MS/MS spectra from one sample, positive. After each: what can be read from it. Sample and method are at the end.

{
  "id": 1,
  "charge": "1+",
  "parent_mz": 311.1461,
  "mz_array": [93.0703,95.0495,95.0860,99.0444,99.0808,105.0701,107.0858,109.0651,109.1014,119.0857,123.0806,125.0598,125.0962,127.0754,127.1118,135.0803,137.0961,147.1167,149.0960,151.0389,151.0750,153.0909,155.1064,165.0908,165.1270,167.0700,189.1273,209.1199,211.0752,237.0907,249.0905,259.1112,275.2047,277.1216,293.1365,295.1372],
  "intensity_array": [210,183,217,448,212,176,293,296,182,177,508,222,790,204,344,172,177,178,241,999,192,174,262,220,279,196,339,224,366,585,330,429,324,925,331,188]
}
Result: Losses from the precursor: H2O to 293.1365. Small ions: 155.1064 C9H15O2+, 147.1167 C11H15+, 137.0961 C9H13O+, 127.1118 C8H15O+, 127.0754 C7H11O2+, 125.0598 C7H9O2+, 119.0857 C9H11+, 109.1014 C8H13+, 109.0651 C7H9O+, 107.0858 C8H11+, 105.0701 C8H9+, 99.0808 C6H11O+, 99.0444 C5H7O2+, 95.0860 C7H11+, 95.0495 C6H7O+, 93.0703 C7H9+. Retention 2.3 min.

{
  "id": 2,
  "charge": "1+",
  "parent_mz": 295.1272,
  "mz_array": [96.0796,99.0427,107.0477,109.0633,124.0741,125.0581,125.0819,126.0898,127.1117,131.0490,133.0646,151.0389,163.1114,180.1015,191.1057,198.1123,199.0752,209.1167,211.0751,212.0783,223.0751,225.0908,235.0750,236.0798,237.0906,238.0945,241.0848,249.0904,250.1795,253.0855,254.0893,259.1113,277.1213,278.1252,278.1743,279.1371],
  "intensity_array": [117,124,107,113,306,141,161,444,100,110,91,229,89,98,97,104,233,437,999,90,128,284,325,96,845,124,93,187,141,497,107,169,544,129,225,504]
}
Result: Small ions: 127.1117 C8H15O+, 125.0819 C5H9N4+. Retention 2.4 min.

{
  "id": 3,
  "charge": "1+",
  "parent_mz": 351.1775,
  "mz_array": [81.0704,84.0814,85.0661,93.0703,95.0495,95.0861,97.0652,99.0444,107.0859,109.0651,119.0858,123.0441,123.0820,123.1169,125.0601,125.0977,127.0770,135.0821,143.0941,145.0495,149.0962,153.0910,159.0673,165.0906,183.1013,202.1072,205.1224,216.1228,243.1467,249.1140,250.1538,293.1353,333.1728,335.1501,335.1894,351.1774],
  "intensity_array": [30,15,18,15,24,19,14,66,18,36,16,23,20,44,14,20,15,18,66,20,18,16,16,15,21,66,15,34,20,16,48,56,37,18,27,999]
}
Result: Small ions: 125.0601 C7H9O2+, 123.1169 C9H15+, 123.0441 C7H7O2+, 119.0858 C9H11+, 109.0651 C7H9O+, 107.0859 C8H11+, 99.0444 C5H7O2+, 97.0652 C6H9O+, 95.0861 C7H11+, 95.0495 C6H7O+, 93.0703 C7H9+, 84.0814 C5H10N+, 81.0704 C6H9+. Commonly read as 84.0814 (lysine or pipecolate immonium), though other structures fit. Retention 2.4 min.

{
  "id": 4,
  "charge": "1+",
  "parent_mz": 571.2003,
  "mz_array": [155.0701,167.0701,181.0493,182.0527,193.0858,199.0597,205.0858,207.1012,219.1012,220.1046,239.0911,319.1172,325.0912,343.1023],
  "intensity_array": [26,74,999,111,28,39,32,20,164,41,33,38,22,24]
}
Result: Ion C26H35O14+, likely [M+H]+ of C26H34O14; structure open. (p = 0.88). Retention 2.3 min.
Annotated peaks: 167.0701: C9H11O3+ | 181.0493: C9H9O4+ | 219.1012: C13H15O3+

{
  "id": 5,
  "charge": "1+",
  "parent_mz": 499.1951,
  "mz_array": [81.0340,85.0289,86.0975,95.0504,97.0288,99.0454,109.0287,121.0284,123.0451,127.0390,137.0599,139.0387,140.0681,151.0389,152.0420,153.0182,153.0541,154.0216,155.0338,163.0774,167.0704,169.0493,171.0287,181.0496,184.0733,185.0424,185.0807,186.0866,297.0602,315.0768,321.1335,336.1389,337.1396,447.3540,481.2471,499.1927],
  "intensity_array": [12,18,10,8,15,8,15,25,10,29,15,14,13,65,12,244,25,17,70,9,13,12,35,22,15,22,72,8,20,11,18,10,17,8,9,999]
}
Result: Small ions: 139.0387 C7H7O3+, 127.0390 C6H7O3+, 109.0287 C6H5O2+, 97.0288 C5H5O2+, 85.0289 C4H5O2+, 81.0340 C5H5O+. Retention 2.4 min.

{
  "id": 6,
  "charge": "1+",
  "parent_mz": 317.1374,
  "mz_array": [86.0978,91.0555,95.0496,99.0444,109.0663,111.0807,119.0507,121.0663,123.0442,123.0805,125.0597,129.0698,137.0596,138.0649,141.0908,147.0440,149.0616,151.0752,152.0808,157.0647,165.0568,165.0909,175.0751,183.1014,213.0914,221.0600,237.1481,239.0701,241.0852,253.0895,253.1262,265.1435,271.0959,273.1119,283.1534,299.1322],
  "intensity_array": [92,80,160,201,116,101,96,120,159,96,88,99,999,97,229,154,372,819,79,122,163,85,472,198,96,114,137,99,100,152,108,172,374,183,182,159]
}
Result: Ion C18H21O5+, likely [M+H]+ of C18H20O5; structure open. (p = 0.82). Retention 2.3 min.
Annotated peaks: 95.0496: C6H7O+ | 99.0444: C5H7O2+ | 111.0807: C7H11O+ | 123.0442: C7H7O2+ | 125.0597: C7H9O2+ | 129.0698: C10H9+ | 137.0596: C8H9O2+ | 141.0908: C8H13O2+ | 147.0440: C9H7O2+ | 151.0752: C9H11O2+ | 157.0647: C11H9O+ | 165.0909: C10H13O2+ | 175.0751: C11H11O2+ | 183.1014: C10H15O3+ | 213.0914: C14H13O2+ | 221.0600: C15H9O2+ (loss of C3H12O3) | 239.0701: C15H11O3+ (loss of C3H10O2) | 241.0852: C15H13O3+ (loss of C3H8O2) | 271.0959: C16H15O4+ (loss of C2H6O) | 273.1119: C16H17O4+ (loss of C2H4O)

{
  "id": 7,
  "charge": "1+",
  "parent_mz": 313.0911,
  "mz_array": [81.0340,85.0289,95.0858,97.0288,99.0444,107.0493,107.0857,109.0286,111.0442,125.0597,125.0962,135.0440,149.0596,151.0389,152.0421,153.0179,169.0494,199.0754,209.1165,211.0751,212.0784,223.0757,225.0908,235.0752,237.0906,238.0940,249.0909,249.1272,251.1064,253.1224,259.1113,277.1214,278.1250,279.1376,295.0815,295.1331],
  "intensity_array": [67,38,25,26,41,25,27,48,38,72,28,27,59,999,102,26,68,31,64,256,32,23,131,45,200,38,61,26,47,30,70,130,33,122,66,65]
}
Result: Ion formula probably C14H17O8+. (p = 0.88). Retention 2.4 min.
Annotated peaks: 81.0340: C5H5O+ | 99.0444: C5H7O2+ | 109.0286: C6H5O2+ | 125.0597: C7H9O2+ | 149.0596: C9H9O2+ | 151.0389: C8H7O3+ | 169.0494: C8H9O4+ | 295.0815: C14H15O7+ (loss of H2O)

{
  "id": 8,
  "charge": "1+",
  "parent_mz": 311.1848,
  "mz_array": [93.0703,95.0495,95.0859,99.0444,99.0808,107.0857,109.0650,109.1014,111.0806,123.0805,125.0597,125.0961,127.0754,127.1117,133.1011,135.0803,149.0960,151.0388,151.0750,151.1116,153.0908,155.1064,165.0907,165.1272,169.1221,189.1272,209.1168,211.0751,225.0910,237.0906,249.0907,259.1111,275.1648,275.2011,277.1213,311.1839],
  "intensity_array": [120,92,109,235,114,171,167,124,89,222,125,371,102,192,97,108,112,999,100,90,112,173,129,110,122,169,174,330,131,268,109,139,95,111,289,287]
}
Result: Ion formula probably C17H27O5+. This spectrum alone may not be enough to confirm it. (p = 0.52). Retention 2.5 min.
Annotated peaks: 93.0703: C7H9+ | 95.0495: C6H7O+ | 95.0859: C7H11+ | 99.0444: C5H7O2+ | 99.0808: C6H11O+ | 107.0857: C8H11+ | 109.0650: C7H9O+ | 109.1014: C8H13+ | 111.0806: C7H11O+ | 125.0597: C7H9O2+ | 127.0754: C7H11O2+ | 127.1117: C8H15O+ | 151.0388: C8H7O3+ | 151.0750: C9H11O2+ | 151.1116: C10H15O+ | 155.1064: C9H15O2+ | 165.0907: C10H13O2+ | 165.1272: C11H17O+ | 169.1221: C10H17O2+ | 189.1272: C13H17O+ | 209.1168: C12H17O3+ | 275.1648: C17H23O3+ (loss of 2 H2O) | 311.1839: precursor

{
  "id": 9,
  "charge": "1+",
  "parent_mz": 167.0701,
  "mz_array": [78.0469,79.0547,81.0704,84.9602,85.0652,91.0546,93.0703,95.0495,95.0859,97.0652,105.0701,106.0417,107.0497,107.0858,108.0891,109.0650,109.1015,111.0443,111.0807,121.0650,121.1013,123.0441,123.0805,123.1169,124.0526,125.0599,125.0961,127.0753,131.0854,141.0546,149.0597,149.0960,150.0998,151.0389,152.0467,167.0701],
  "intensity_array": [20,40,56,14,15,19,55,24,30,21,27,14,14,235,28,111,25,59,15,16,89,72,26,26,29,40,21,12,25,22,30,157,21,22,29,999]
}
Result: Ion C9H11O3+, likely [M+H]+ of C9H10O3; structure open. (p = 0.83). Retention 2.4 min.
Annotated peaks: 79.0547: C6H7+ (loss of C3H4O3) | 81.0704: C6H9+ (loss of C3H2O3) | 85.0652: C5H9O+ (loss of C4H2O2) | 91.0546: C7H7+ (loss of C2H4O3) | 93.0703: C7H9+ (loss of C2H2O3) | 95.0495: C6H7O+ (loss of C3H4O2) | 95.0859: C7H11+ (loss of C2O3) | 97.0652: C6H9O+ (loss of C3H2O2) | 105.0701: C8H9+ (loss of CH2O3) | 107.0497: C7H7O+ (loss of C2H4O2) | 109.0650: C7H9O+ (loss of C2H2O2) | 111.0443: C6H7O2+ (loss of C3H4O) | 111.0807: C7H11O+ (loss of C2O2) | 121.0650: C8H9O+ (loss of CH2O2) | 123.0441: C7H7O2+ (loss of C2H4O) | 124.0526: C7H8O2+• | 125.0599: C7H9O2+ (loss of C2H2O) | 141.0546: C7H9O3+ (loss of C2H2) | 149.0597: C9H9O2+ (loss of H2O) | 151.0389: C8H7O3+ (loss of CH4) | 152.0467: C8H8O3+• | 167.0701: precursor

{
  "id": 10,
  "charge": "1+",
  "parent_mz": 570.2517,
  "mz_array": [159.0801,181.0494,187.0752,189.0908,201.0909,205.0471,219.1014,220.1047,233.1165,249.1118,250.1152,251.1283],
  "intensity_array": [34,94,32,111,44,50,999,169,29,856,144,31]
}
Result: Tentatively 5'-Methoxyisolariciresinol 3alpha-O-beta-glucopyranoside, COc1cc2c(cc1O)C(c1cc(OC)c(O)c(OC)c1)C(COC1OC(CO)C(O)C(O)C1O)C(CO)C2 or a related isomer (C27H36O12, [M+NH4]+). Class: Lignan glycosides. (p = 0.52). Retention 2.4 min.
Annotated peaks: 181.0494: C9H9O4+ | 189.0908: C12H13O2+ | 201.0909: C13H13O2+ | 219.1014: C13H15O3+ | 249.1118: C14H17O4+

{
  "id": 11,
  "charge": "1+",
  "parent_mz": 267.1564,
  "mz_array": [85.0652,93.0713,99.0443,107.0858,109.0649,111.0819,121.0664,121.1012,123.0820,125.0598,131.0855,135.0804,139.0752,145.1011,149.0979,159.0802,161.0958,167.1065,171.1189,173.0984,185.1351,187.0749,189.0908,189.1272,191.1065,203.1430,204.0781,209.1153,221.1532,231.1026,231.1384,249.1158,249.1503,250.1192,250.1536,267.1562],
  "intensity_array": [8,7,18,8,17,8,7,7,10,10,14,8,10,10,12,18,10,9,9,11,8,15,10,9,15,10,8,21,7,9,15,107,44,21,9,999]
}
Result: Ion formula probably C13H24NaO4+. This spectrum alone may not be enough to confirm it. Retention 2.3 min.

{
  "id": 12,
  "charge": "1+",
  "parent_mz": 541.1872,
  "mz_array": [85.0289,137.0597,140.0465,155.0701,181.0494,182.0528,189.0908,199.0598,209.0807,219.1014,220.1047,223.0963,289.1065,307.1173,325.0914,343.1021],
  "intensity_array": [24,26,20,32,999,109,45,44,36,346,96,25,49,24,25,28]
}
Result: Formula candidates: C20H33N2O15+, score 0.67. If C20H33N2O15+: peaks explained: 289.1065 C16H17O5+, 219.1014 C13H15O3+, 199.0598 C9H11O5+, 189.0908 C12H13O2+, 181.0494 C9H9O4+. Retention 2.5 min.

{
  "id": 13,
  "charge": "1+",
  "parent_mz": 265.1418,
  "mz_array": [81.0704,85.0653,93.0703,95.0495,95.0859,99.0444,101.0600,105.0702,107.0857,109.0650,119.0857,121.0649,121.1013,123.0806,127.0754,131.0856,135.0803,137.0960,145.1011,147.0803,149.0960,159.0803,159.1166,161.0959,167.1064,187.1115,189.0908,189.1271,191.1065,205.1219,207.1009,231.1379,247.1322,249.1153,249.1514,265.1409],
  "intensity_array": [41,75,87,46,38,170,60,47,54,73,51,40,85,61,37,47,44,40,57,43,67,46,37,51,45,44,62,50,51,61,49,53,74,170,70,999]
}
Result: Ion formula probably C13H22NaO4+. Another ion of the same compound would help confirm this. (p = 0.57). Retention 2.4 min.
Annotated peaks: 81.0704: C6H9+ | 85.0653: C5H9O+ | 93.0703: C7H9+ | 95.0495: C6H7O+ | 95.0859: C7H11+ | 99.0444: C5H7O2+ | 101.0600: C5H9O2+ | 105.0702: C8H9+ | 107.0857: C8H11+ | 109.0650: C7H9O+ | 119.0857: C9H11+ | 121.0649: C8H9O+ | 127.0754: C7H11O2+ | 131.0856: C10H11+ | 137.0960: C9H13O+ | 145.1011: C11H13+ | 147.0803: C10H11O+ | 159.0803: C11H11O+ | 159.1166: C12H15+ | 161.0959: C11H13O+ | 167.1064: C10H15O2+ (loss of C3H7NaO2) | 187.1115: C13H15O+ (loss of H7NaO3) | 189.1271: C13H17O+ (loss of H5NaO3) | 191.1065: C12H15O2+ (loss of CH7NaO2) | 205.1219: C13H17O2+ (loss of H5NaO2) | 265.1409: precursor

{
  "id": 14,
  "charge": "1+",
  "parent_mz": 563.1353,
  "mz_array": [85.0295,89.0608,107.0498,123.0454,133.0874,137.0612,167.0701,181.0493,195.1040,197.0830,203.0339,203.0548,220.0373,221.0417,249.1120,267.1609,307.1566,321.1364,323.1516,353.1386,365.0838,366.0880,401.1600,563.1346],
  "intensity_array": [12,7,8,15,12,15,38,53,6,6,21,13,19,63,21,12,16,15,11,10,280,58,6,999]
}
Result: Tentatively COc1cc(C(=O)OCC2OC(Oc3c(OC)cc(C(=O)O)cc3OC)C(O)C(O)C2O)cc(OC)c1O or a related isomer (C24H28O14, [M+Na]+). (p = 0.52). Retention 2.4 min.
Structure candidates for C24H28O14 [M+Na]+, most likely first: 0.38 COc1cc(C(=O)OCC2OC(Oc3c(OC)cc(C(=O)O)cc3OC)C(O)C(O)C2O)cc(OC)c1O | 0.21 COc1cc(C(=O)OCC2OC(OC(=O)c3cc(OC)c(O)c(OC)c3)C(O)C(O)C2O)cc(OC)c1O | 0.41 other
Annotated peaks: 167.0701: C9H11O3+ | 181.0493: C9H9O4+ | 203.0339: C11H7O4+ | 203.0548: C8H11O6+ | 221.0417: C9H10NaO5+ | 249.1120: C14H17O4+ | 365.0838: C15H18NaO9+ | 563.1346: precursor

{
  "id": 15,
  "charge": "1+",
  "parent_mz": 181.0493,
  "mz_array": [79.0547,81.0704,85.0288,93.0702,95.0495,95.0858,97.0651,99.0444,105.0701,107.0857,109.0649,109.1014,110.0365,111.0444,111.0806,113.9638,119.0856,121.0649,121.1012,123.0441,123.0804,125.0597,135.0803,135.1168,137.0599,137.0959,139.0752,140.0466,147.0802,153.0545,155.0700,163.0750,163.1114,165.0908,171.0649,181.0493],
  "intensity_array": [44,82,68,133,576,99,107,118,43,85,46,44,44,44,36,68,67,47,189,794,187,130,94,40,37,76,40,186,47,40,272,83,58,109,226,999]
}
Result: [M+H-H2O]+ of C9H10O5; probably Syringic acid, COc1cc(C(=O)O)cc(OC)c1O or a near isomer. (p = 0.82). Retention 2.3 min.
Structure candidates for C9H10O5 [M+H-H2O]+, most likely first: 0.41 Syringic acid, COc1cc(C(=O)O)cc(OC)c1O | 0.59 other
Annotated peaks: 79.0547: C6H7+ | 81.0704: C6H9+ (loss of C3O4) | 85.0288: C4H5O2+ (loss of C5H4O2) | 93.0702: C7H9+ (loss of C2O4) | 95.0495: C6H7O+ (loss of C3H2O3) | 97.0651: C6H9O+ (loss of C3O3) | 99.0444: C5H7O2+ (loss of C4H2O2) | 109.0649: C7H9O+ (loss of C2O3) | 111.0444: C6H7O2+ (loss of C3H2O2) | 123.0441: C7H7O2+ (loss of C2H2O2) | 125.0597: C7H9O2+ (loss of C2O2) | 137.0599: C8H9O2+ (loss of CO2) | 140.0466: C7H8O3+• | 153.0545: C8H9O3+ (loss of CO) | 181.0493: precursor

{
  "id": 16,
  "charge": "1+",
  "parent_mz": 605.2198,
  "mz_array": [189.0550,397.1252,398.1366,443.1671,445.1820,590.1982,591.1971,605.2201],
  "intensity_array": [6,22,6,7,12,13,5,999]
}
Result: [M+Na]+ of C28H38O13; probably Lyoniresinol 9'-glucoside, COc1cc(C2c3c(cc(OC)c(O)c3OC)CC(CO)C2COC2OC(CO)C(O)C(O)C2O)cc(OC)c1O or a near isomer. Class: Lignan glycosides. (p = 0.78). Retention 2.3 min.
Structure candidates for C28H38O13 [M+Na]+, most likely first: 0.78 Lyoniresinol 9'-glucoside, COc1cc(C2c3c(cc(OC)c(O)c3OC)CC(CO)C2COC2OC(CO)C(O)C(O)C2O)cc(OC)c1O | 0.08 Lyoniresinol 9-glucoside, COc1cc(C2c3c(cc(OC)c(O)c3OC)CC(COC3OC(CO)C(O)C(O)C3O)C2CO)cc(OC)c1O | 0.14 other
Annotated peaks: 189.0550: C11H9O3+ | 397.1252: C20H22NaO7+ | 443.1671: C22H28NaO8+ | 445.1820: C22H30NaO8+ | 590.1982: C27H35NaO13+• | 605.2201: precursor

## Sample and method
Source given for the study: drinking fountain
Instrument: Q Exactive
Preparation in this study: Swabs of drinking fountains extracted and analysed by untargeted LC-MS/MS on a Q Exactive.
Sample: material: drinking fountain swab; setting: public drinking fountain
Study: Wide MS Course Human Habitat Group 5
Tags: Metabolomics, Meta-metabolimcs
